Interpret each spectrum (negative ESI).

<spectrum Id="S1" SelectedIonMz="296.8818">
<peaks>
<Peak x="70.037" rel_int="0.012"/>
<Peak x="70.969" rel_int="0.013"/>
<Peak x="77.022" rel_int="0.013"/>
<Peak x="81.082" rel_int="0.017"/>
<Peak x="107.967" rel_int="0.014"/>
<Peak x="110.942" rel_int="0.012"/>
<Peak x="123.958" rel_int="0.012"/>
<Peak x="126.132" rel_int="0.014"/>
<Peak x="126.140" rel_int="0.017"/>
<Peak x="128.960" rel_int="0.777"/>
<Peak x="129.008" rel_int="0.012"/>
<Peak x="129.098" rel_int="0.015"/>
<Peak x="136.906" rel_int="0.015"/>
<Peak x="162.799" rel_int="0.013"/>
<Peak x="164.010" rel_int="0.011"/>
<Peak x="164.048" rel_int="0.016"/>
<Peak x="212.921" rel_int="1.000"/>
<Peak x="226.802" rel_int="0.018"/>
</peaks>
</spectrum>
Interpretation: Reads as inorganic or metal-containing ion. This scan alone may not settle the call. Estimated probability 0.78. Elutes at 11.0 min. CE 35.

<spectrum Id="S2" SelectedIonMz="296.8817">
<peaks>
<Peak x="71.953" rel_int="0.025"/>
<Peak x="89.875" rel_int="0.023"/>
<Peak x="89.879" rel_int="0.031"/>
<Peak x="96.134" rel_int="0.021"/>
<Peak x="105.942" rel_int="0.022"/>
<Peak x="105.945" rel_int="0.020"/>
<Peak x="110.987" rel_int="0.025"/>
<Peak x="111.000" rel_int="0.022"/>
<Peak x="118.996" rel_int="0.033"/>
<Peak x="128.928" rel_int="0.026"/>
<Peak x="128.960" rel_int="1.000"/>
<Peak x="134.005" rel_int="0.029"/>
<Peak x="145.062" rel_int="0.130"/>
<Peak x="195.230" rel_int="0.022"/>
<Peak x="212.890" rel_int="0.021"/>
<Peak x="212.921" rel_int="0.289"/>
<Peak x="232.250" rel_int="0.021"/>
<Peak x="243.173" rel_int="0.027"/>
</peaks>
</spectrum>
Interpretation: Reads as inorganic or metal-containing ion. This scan alone may not settle the call. Estimated probability 0.78. Elutes at 11.7 min. CE 35.

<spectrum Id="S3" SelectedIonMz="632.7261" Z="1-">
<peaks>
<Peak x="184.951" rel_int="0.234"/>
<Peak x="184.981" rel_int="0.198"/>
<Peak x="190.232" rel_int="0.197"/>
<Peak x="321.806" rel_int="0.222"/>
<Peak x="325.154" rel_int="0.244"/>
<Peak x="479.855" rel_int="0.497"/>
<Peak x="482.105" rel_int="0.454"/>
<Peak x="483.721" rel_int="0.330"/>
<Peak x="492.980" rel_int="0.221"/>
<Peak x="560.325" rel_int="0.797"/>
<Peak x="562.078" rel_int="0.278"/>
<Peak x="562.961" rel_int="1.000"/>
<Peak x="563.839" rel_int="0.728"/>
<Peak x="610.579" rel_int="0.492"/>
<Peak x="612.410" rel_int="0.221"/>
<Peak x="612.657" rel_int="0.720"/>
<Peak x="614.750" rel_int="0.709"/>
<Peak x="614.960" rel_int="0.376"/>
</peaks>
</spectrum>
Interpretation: Reads as inorganic or metal-containing ion. Estimated probability 0.65. Elutes at 10.9 min. CE 35.

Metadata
Listed for the study as a whole: Petroselinum crispum, blank sample
Instrument: LTQ-FT (Thermo Fisher Scientific)
This injection: cultivar: Paramount; tissue: shoot; organism: Petroselinum crispum; treatment: cultivation shelf grown
Title: LC-MS analysis of parsley
Accession: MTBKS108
